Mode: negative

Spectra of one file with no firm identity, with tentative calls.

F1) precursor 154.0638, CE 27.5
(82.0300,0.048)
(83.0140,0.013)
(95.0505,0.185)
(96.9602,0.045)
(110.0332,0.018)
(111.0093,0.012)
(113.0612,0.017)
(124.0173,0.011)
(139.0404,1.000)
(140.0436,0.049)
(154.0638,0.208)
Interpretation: Tentative formulas, best first: C4H13NO3P- (score 0.82, explains 74%).

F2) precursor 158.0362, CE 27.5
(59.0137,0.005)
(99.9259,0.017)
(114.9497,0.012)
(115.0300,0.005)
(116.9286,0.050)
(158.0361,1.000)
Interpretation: Neutral losses: HNCO to 115.0300.

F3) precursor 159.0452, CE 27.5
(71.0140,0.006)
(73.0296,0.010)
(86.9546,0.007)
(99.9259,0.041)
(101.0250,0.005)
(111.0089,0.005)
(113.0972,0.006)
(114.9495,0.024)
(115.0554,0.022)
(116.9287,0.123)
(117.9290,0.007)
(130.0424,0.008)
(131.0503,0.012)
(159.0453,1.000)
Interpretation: C10H7O2-; most likely C10H8O2 as [M-H]-. No structure assigned.

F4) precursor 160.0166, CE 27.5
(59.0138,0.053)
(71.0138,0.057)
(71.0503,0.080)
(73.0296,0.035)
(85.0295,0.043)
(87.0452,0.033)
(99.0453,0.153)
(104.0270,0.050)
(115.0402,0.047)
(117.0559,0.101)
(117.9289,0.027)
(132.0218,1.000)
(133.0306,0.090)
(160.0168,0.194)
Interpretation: Neutral losses: CO to 132.0218. Small ions: 99.0453 C5H7O2-, 71.0503 C4H7O-, 71.0138 C3H3O2-, 59.0138 C2H3O2-. Tentative formulas, best first: C5H7NO3P- (score 0.22, explains 72%); C6H7ClNO2- (score 0.14, explains 67%).

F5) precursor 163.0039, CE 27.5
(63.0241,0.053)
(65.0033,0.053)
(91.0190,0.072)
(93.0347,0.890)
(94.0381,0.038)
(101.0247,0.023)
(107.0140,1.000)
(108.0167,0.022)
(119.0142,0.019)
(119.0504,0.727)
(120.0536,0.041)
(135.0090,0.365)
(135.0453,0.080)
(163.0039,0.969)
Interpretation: C8H3O4-; most likely C8H4O4 as [M-H]-. No structure assigned.

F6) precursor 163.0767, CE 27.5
(119.0504,0.060) = C8H7O-
(121.0297,0.019)
(135.0088,0.011)
(147.0455,0.029)
(148.0532,1.000) = C9H8O2-•
(149.0565,0.050)
(163.0763,0.032) = C10H11O2- precursor
Interpretation: C10H11O2-; most likely C10H12O2 as [M-H]-. No structure assigned. Likely class: Phenols.
Possible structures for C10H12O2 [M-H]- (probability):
- Isoeugenol, CC=Cc1ccc(O)c(OC)c1 24%
- Chavibetol, C=CCc1ccc(OC)c(O)c1 11%
- o-Eugenol, C=CCc1cccc(OC)c1O 4%
- not listed 61%

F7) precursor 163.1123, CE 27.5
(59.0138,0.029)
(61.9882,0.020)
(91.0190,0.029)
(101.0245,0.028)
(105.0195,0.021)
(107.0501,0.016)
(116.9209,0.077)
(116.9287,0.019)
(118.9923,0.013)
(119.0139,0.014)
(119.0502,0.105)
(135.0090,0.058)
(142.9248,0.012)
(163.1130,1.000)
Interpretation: Neutral losses: C4H8 to 107.0501. Small ions: 107.0501 C7H7O-.

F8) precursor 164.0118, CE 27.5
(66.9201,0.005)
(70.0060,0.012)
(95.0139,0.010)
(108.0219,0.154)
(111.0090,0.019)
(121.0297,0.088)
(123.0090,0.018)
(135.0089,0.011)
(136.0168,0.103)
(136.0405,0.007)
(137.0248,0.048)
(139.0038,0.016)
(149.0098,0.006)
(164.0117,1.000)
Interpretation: Neutral losses: CO to 136.0168. Small ions: 111.0090 C5H3O3-, 95.0139 C5H3O2-.

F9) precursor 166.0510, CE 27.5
(92.0507,0.085) = C6H6N-
(94.0299,0.117) = C5H4NO-
(96.0457,0.110) = C5H6NO-
(108.0457,0.154) = C6H6NO-
(120.0457,0.110) = C7H6NO-
(122.0250,0.578) = C6H4NO2-
(123.0091,0.120)
(124.0167,0.260) = C6H4O3-•
(136.0406,0.350) = C7H6NO2-
(137.0246,0.085) = C7H5O3-
(138.0562,0.147) = C7H8NO2-
(148.0406,0.249) = C8H6NO2-
(152.0117,1.000)
(166.0512,0.164) = C8H8NO3- precursor
Interpretation: Composition C8H8NO3-; not identified further.

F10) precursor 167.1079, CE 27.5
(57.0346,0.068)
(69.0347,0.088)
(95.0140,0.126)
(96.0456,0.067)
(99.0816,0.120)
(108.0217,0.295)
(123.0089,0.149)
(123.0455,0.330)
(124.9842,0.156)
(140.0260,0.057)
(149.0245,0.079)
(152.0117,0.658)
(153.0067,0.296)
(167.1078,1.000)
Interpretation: Tentative composition C10H15O2-.

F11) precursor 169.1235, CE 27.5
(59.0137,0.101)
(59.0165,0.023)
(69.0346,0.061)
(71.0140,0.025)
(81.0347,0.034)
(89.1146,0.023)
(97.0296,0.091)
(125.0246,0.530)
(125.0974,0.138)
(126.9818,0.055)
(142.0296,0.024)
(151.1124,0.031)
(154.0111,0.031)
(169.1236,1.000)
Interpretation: C10H17O2-; most likely C10H18O2 as [M-H]-. No structure assigned.

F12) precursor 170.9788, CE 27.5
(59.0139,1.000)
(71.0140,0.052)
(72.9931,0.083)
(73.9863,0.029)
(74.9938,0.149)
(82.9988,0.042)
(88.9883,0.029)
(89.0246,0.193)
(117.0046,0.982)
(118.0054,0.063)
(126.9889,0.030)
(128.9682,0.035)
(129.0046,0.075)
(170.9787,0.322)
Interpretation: Unassigned.

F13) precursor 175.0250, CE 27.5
(59.0139,1.000) = C2H3O2-
(60.0172,0.012)
(71.0141,0.017)
(87.0088,0.025)
(90.9716,0.022)
(100.9882,0.065) = C3HO4-
(115.0039,0.027)
(119.0509,0.017)
(127.9752,0.050)
(132.9821,0.284)
(147.0453,0.027)
Interpretation: C6H7O6-; most likely C6H8O6 as [M-H]-. No structure assigned.

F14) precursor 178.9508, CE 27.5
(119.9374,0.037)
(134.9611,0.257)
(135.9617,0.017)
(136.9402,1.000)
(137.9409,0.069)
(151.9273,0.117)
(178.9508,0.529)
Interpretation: Likely inorganic or metal-containing ion.

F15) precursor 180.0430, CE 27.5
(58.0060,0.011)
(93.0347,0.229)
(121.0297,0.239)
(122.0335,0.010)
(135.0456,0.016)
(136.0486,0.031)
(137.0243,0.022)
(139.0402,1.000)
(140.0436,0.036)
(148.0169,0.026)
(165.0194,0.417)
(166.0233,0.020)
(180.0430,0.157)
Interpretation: Tentative formulas, best first: C5H11NO4P- (score 0.70, explains 80%). If right, neutral C5H12NO4P, [M-H]-.

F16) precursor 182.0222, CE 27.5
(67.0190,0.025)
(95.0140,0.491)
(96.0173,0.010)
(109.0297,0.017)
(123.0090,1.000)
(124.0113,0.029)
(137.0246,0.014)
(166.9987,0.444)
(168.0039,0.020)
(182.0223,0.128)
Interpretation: Tentative formulas, best first: C4H9NO5P- (score 0.58, explains 87%). If right, neutral C4H10NO5P, [M-H]-.

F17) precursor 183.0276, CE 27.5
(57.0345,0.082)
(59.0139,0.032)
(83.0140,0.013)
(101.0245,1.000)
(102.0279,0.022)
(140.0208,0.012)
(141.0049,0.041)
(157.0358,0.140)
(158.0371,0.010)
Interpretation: Small ions: 101.0245 C4H5O3-, 57.0345 C3H5O-.

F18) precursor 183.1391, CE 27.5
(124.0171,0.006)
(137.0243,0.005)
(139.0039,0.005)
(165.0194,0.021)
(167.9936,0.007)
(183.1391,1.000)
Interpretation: C11H19O2-; most likely C11H20O2 as [M-H]-. No structure assigned.

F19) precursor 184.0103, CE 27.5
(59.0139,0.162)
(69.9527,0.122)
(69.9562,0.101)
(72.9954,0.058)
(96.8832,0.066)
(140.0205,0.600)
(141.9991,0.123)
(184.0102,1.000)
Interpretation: Neutral losses: C2H2O to 141.9991, CO2 to 140.0205.

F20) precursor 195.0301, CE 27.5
(59.0138,0.069) = C2H3O2-
(61.9883,0.073)
(78.9591,0.139)
(123.0090,1.000)
(124.0168,0.854) = C6H4O3-•
(151.0399,0.050) = C8H7O3-
(152.0117,0.773) = C7H4O4-•
(152.9178,0.366)
(152.9450,0.076)
(160.8423,0.794)
(167.0351,0.706) = C8H7O4-
(167.9050,0.131)
(180.0069,0.092)
(195.0300,0.593) = C9H7O5- precursor
Interpretation: C9H7O5-; most likely C9H8O5 as [M-H]-. No structure assigned.

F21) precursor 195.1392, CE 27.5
(109.0660,0.048) = C7H9O-
(111.0818,0.036) = C7H11O-
(122.0378,0.006)
(125.0976,0.011) = C8H13O-
(135.1181,0.007)
(138.0688,0.033) = C8H10O2-•
(151.1129,0.007)
(160.8423,0.185)
(167.1443,0.076) = C11H19O-
(168.1474,0.005)
(179.1080,0.051) = C11H15O2-
(180.1142,0.006)
(195.1392,1.000) = C12H19O2- precursor
Interpretation: Composition C12H19O2-; not identified further.

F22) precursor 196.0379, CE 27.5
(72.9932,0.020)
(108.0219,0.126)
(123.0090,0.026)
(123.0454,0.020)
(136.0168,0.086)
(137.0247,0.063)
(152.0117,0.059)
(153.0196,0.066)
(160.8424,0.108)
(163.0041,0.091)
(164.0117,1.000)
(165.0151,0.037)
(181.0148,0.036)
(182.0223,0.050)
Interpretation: Neutral losses: CH4O to 164.0117. Tentative formulas, best first: C5H11NO5P- (score 0.82, explains 89%). If right, neutral C5H12NO5P, [M-H]-. Under C5H11NO5P-: peaks explained: 182.0223 C4H9NO5P-, 164.0117 C4H7NO4P-, 152.0117 C3H7NO4P-, 136.0168 C3H7NO3P-.

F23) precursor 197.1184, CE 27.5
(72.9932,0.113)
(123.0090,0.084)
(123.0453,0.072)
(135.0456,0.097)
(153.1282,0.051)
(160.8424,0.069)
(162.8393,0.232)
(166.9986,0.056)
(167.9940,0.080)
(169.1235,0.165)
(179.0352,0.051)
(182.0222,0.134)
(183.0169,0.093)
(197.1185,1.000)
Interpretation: Composition C11H17O3-; not identified further.

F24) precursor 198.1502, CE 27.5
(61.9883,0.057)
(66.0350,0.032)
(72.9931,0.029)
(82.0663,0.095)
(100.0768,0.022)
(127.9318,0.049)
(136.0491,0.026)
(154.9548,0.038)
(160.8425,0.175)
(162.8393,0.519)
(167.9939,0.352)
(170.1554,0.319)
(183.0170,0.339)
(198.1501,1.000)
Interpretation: Neutral losses: CO to 170.1554. Small ions: 170.1554 C10H20NO-, 82.0663 C5H8N-, 66.0350 C4H4N-.

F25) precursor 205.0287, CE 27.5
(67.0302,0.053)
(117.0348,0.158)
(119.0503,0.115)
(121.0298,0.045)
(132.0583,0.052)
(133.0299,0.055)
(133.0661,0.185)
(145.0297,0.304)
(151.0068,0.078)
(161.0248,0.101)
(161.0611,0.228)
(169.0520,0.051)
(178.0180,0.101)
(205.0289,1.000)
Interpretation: C9H6ClN4-; most likely C9H7ClN4 as [M-H]-. No structure assigned.

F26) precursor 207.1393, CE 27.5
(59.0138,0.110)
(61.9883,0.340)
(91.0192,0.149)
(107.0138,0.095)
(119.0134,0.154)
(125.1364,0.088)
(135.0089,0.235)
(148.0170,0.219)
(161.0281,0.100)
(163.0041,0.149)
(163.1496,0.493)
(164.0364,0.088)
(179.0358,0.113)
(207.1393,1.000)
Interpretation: Tentative composition C13H19O2-.

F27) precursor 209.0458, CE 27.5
(59.0138,0.012)
(63.0241,0.010)
(91.0191,0.014)
(107.0142,0.011)
(120.0219,0.092)
(121.0297,1.000) = C7H5O2-
(122.0326,0.023)
(123.0090,0.026)
(136.0167,0.010)
(149.0243,0.017)
(151.0039,0.049)
(178.9990,0.032)
(194.0222,0.053)
(209.0450,0.095) = C10H9O5- precursor
Interpretation: Tentatively 4-[(2-hydroxyethoxy)carbonyl]benzoic acid, O=C(O)c1ccc(C(=O)OCCO)cc1 (C10H10O5, [M-H]-). Likely class: Benzene and substituted derivatives.
Possible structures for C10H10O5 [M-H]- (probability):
- 4-[(2-hydroxyethoxy)carbonyl]benzoic acid, O=C(O)c1ccc(C(=O)OCCO)cc1 50%
- not listed 50%

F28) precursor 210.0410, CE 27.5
(72.9932,0.294) = C2HO3-
(107.0139,0.110)
(108.0456,0.100) = C6H6NO-
(122.0252,0.272) = C6H4NO2-
(122.0333,0.057)
(135.0089,0.056)
(136.0406,0.431) = C7H6NO2-
(138.0562,0.067) = C7H8NO2-
(148.0406,0.145) = C8H6NO2-
(163.0039,0.947)
(164.0119,0.186)
(166.0511,0.279) = C8H8NO3-
(178.0226,0.103)
(195.0301,1.000)
Interpretation: C9H8NO5-; most likely C9H9NO5 as [M-H]-. No structure assigned.
Possible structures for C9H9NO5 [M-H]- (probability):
- 2-hydroxy-3-(4-hydroxy-3-nitrosophenyl)propanoic acid, O=Nc1cc(CC(O)C(=O)O)ccc1O 7%
- DIMBOA, COc1ccc2c(c1)OC(O)C(=O)N2O 6%
- not listed 87%

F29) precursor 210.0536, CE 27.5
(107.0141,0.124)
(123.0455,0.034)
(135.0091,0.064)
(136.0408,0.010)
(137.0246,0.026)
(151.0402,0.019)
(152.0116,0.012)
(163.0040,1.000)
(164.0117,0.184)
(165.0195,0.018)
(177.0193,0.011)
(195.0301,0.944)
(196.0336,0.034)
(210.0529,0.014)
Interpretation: Neutral losses: C2H6O to 164.0117. Tentative formulas, best first: C6H13NO5P- (score 0.51, explains 91%). If right, neutral C6H14NO5P, [M-H]-.
